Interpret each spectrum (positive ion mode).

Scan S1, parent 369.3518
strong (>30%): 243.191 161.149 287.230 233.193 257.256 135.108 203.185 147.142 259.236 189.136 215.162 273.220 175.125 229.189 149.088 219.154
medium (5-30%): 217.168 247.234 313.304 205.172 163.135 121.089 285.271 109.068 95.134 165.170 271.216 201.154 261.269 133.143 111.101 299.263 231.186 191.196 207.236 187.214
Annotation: Tentative composition C27H45+. A better scan would help confirm this. Much of the strong signal is not assigned to this ion. Retention 27.5 min.

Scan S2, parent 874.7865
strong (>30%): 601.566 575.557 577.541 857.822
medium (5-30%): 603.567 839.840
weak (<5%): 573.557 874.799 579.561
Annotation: Tentative composition C55H104NO6+. A better scan would help confirm this. Retention 27.7 min.

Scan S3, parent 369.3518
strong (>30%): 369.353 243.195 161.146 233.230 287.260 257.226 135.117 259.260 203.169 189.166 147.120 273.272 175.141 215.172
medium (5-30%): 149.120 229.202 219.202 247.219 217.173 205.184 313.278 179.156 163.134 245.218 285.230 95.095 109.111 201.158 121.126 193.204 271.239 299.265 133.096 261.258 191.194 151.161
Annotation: Tentative composition C27H45+. A better scan would help confirm this. Much of the strong signal is not assigned to this ion. Retention 27.7 min.

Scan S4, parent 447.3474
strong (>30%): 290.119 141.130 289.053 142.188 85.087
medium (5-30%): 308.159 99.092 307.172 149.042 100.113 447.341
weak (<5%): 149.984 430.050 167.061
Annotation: The ion is C28H47O4+. A better scan would help confirm this. Much of the strong signal is not assigned to this ion. Retention 27.7 min.

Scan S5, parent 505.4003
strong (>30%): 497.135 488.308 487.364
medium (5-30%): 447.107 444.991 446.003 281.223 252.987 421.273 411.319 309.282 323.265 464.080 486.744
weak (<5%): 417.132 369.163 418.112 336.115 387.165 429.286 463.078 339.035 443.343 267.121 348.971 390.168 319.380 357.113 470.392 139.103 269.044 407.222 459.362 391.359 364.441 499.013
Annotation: Tentative composition C30H53N2O4+. A better scan would help confirm this. Retention 27.8 min.

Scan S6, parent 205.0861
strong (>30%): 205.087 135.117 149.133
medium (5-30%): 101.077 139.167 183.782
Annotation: Tentative composition C12H13O3+. Retention 27.8 min.

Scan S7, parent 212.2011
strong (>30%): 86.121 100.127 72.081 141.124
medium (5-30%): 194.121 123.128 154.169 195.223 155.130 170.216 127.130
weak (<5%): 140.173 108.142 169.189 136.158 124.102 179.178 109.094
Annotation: Tentative composition C13H26NO+. Much of the strong signal is not assigned to this ion. Retention 27.8 min.

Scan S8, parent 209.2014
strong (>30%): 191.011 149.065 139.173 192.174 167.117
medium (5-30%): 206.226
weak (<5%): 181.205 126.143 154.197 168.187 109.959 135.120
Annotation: The ion is C13H25N2+. A better scan would help confirm this. Retention 27.8 min.

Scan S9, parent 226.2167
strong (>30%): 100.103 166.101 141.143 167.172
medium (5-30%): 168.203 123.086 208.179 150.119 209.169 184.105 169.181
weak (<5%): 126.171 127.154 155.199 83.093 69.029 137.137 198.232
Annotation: Tentative composition C14H28NO+. A better scan would help confirm this. Much of the strong signal is not assigned to this ion. Retention 27.8 min.

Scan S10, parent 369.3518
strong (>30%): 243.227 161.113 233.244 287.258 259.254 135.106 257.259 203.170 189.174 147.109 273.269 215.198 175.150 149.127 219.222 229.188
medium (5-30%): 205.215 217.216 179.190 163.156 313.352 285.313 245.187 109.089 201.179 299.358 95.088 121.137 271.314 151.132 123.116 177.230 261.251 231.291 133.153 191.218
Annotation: Tentative composition C27H45+. A better scan would help confirm this. Much of the strong signal is not assigned to this ion. Retention 27.9 min.

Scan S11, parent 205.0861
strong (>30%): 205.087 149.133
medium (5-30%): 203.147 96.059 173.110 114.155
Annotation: Tentative composition C12H13O3+. Retention 27.9 min.

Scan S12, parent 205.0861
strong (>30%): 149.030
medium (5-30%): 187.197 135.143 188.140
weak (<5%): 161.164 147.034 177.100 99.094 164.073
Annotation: Tentative composition C12H13O3+. A better scan would help confirm this. Much of the strong signal is not assigned to this ion. Retention 27.9 min.

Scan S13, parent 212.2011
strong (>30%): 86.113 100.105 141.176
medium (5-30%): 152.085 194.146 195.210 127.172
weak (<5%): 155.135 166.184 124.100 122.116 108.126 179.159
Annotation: Tentative composition C13H26NO+. Much of the strong signal is not assigned to this ion. Retention 27.9 min.

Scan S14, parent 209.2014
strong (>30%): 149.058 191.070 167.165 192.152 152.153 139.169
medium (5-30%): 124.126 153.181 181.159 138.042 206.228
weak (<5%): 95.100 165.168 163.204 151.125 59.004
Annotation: The ion is C13H25N2+. A better scan would help confirm this. Retention 28.1 min.

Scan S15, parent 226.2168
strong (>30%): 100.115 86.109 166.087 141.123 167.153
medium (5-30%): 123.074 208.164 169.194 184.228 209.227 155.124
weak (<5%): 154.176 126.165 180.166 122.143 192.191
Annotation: Tentative composition C14H28NO+. A better scan would help confirm this. Much of the strong signal is not assigned to this ion. Retention 28.1 min.

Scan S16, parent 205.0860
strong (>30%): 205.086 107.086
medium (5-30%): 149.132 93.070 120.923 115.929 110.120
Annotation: Tentative composition C12H13O3+. Retention 28.1 min.

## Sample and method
MS platform: LTQ Velos ETD
Preparation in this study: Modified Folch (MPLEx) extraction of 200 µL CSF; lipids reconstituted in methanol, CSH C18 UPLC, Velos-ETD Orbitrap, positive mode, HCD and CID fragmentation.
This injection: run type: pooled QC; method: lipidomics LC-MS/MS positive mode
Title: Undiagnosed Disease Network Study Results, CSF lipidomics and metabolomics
Tags: metabolomics, lipidomics, rare disease, undiagnosed diseases, cerebrospinal fluid
